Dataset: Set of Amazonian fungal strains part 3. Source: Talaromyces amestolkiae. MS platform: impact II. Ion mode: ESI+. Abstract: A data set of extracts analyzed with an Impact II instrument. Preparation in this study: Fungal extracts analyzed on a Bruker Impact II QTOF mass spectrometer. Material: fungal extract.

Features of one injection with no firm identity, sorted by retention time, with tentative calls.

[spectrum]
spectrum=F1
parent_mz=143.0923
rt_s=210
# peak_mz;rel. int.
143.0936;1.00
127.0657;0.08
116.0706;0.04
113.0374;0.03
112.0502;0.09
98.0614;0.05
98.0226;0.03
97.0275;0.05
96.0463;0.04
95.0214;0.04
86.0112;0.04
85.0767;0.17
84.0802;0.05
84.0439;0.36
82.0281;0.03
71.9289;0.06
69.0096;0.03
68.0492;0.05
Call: Tentative composition C5H11N4O+.
Annotated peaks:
  143.0936 = precursor
  112.0502 = C4H6N3O+ loss of CH5N
  97.0275 = C3H3N3O+•
  85.0767 = C4H9N2+ loss of CH2N2O
  84.0439 = C4H6NO+ loss of CH5N3
  82.0281 = C4H4NO+ loss of CH7N3
  68.0492 = C4H6N+ loss of CH5N3O

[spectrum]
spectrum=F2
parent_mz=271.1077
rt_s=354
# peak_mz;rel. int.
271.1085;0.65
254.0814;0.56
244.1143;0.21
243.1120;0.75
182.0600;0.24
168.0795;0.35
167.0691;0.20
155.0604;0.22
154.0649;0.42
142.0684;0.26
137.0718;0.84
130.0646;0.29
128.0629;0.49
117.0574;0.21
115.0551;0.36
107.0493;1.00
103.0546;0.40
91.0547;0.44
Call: Tentative composition C15H15N2O3+.
Annotated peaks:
  271.1085 = precursor
  254.0814 = C15H12NO3+ loss of NH3
  243.1120 = C14H15N2O2+ loss of CO
  182.0600 = C12H8NO+ loss of C3H7NO2
  155.0604 = C10H7N2+
  154.0649 = C11H8N+
  137.0718 = C7H9N2O+
  130.0646 = C9H8N+
  128.0629 = C10H8+•
  117.0574 = C8H7N+•
  115.0551 = C9H7+
  107.0493 = C7H7O+
  103.0546 = C8H7+
  91.0547 = C7H7+

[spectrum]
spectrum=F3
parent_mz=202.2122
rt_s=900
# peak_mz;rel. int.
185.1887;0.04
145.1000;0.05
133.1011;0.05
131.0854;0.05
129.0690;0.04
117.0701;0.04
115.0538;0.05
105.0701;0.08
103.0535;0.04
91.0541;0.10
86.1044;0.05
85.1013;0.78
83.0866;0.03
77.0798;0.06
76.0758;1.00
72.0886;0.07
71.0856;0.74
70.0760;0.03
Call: Unassigned.

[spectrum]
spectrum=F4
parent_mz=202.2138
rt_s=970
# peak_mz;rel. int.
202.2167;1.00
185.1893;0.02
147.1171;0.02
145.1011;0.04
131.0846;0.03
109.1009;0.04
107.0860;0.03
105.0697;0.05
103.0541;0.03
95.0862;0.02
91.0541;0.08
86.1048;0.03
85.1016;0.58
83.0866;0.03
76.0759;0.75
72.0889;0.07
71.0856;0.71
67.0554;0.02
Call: Ion C12H28NO+, likely [M+H]+ of C12H27NO; structure open.
Annotated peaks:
  202.2167 = precursor
  109.1009 = C8H13+ loss of C4H15NO
  85.1016 = C6H13+
  76.0759 = C3H10NO+
  71.0856 = C5H11+

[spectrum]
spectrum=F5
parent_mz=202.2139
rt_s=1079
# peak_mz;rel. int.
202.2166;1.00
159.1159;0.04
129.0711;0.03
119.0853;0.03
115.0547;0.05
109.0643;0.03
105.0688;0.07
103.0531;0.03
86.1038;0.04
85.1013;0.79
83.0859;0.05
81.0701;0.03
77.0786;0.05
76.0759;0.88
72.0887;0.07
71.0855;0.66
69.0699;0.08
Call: Ion C12H28NO+, likely [M+H]+ of C12H27NO; structure open.
Annotated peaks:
  202.2166 = precursor
  85.1013 = C6H13+
  83.0859 = C6H11+
  76.0759 = C3H10NO+
  71.0855 = C5H11+
  69.0699 = C5H9+

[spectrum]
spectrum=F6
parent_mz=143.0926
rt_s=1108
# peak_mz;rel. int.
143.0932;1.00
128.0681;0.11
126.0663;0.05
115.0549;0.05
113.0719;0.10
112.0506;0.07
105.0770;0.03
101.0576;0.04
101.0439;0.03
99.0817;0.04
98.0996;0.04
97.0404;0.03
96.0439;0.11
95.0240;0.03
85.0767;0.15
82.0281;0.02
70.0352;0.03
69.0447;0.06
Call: Ion C5H11N4O+, likely [M+H]+ of C5H10N4O; structure open.

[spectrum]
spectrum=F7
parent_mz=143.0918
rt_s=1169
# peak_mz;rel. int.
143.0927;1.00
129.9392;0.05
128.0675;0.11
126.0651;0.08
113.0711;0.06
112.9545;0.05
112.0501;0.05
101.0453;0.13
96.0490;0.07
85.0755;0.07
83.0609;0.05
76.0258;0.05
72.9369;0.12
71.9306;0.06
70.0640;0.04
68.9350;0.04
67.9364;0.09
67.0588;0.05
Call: Neutral losses: NH3 to 126.0651, CH5N to 112.0501, C3H6 to 101.0453. Small ions: 113.0711 C5H9N2O+, 112.0501 C4H6N3O+, 85.0755 C4H9N2+, 83.0609 C4H7N2+.
